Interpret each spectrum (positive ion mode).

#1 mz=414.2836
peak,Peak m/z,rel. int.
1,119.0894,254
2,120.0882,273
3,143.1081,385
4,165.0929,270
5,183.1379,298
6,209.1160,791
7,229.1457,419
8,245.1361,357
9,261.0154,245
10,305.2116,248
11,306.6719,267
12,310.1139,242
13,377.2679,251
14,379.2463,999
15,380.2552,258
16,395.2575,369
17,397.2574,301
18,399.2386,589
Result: Precursor loses NH3 to 397.2574, H2O + NH3 to 379.2463. RT 4.8 min.

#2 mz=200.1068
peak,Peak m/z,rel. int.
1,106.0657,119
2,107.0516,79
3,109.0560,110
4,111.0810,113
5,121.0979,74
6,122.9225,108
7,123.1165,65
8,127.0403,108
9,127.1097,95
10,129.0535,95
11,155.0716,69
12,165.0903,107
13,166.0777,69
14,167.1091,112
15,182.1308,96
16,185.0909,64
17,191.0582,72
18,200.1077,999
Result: Composition C13H14NO+; not identified further. This scan alone may not settle the call. RT 4.6 min.

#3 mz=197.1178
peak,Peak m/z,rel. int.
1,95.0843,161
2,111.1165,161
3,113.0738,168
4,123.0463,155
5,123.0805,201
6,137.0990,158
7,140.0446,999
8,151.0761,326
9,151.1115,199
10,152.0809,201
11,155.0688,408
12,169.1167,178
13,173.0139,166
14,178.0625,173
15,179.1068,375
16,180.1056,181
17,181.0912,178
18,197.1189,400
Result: C11H17O3+; most likely C11H16O3 as [M+H]+. No structure assigned. Some main peaks are unassigned, so the spectrum may be mixed. RT 2.9 min.

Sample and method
Sample origin: Homo sapiens
Mass spectrometer: maXis
Preparation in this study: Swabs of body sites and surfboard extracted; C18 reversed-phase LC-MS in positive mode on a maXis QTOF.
This injection: method: C18 reversed phase, positive mode, maXis; material: skin swab: Hand
Study: Surferbiome Ireland
